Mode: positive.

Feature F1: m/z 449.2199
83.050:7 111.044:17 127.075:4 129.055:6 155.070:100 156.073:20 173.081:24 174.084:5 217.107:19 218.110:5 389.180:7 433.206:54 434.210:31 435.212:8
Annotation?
Ion formula probably C28H30N2NaO2+. This ion alone may not settle the call. Confidence 0.71. Eluted at 5.2 min.
Fragment ions: 83.050 C5H7O+ | 111.044 C6H7O2+ | 127.075 C7H11O2+

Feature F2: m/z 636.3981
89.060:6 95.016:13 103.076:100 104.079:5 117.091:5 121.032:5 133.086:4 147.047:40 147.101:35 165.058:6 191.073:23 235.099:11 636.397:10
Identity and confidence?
Ion formula probably C28H62NO12S+. Confidence 0.52. Eluted at 3.1 min.
Fragment ions: 89.060 C4H9O2+ | 95.016 C2H7O2S+ | 103.076 C5H11O2+ | 117.091 C6H13O2+ | 121.032 C4H9O2S+ | 133.086 C6H13O3+ | 147.047 C6H11O2S+ | 147.101 C7H15O3+ | 165.058 C6H13O3S+ | 191.073 C8H15O3S+ | 636.397 precursor

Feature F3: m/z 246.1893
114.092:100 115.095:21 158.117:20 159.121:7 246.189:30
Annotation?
C12H25N2O3+; most likely C12H24N2O3 as [M+H]+. No structure assigned. What was isolated is the M+1 isotope of that ion. Confidence 0.72. Eluted at 1.1 min.

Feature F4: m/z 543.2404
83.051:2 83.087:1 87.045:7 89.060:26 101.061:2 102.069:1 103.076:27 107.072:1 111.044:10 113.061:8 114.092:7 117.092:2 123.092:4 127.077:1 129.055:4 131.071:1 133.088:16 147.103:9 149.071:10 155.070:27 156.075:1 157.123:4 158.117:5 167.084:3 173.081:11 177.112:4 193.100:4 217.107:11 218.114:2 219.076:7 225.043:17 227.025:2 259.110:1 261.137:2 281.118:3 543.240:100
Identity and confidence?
C24H40NaO12+; most likely C24H40O12 as [M+Na]+. No structure assigned. Likely class: Carboxylic acids and derivatives. This ion alone may not settle the call. Confidence 0.82. Eluted at 4.6 min.
Fragment ions: 83.051 C5H7O+ | 83.087 C6H11+ | 87.045 C4H7O2+ | 89.060 C4H9O2+ | 101.061 C5H9O2+ | 103.076 C5H11O2+ | 107.072 C4H11O3+ | 111.044 C6H7O2+ | 113.061 C6H9O2+ | 117.092 C6H13O2+ | 127.077 C7H11O2+ | 129.055 C6H9O3+ | 131.071 C6H11O3+ | 133.088 C6H13O3+ | 147.103 C7H15O3+ | 157.123 C9H17O2+ | 177.112 C8H17O4+ | 225.043 C10H9O6+ | 261.137 C12H21O6+ | 543.240 precursor

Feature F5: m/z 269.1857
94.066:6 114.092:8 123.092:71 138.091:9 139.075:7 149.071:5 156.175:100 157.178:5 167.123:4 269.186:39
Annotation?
Ion formula probably C14H25N2O3+. Confidence 0.58. Eluted at 0.7 min.
Fragment ions: 94.066 C6H8N+ | 114.092 C6H12NO+ | 123.092 C7H11N2+ | 138.091 C8H12NO+ | 139.075 C8H11O2+ | 156.175 C10H22N+ | 269.186 precursor

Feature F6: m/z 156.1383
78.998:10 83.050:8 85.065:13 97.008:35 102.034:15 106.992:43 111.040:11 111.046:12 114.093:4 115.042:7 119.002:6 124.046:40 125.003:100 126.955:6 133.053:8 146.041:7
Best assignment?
Ion formula probably C9H18NO+. Possibly formed in the source. Some main peaks are unassigned, so the spectrum may be mixed. Eluted at 3.0 min.

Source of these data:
Organism or sample type: Homo sapiens
Acquired on: Q Exactive
Preparation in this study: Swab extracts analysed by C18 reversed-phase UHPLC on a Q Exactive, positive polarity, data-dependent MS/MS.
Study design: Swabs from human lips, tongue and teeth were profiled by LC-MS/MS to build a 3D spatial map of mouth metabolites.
Material: mouth swab
Method: C18 RP-UHPLC, Q Exactive, positive mode
Study: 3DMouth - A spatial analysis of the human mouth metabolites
Tags: Human, Swab, Mouth, Teeth
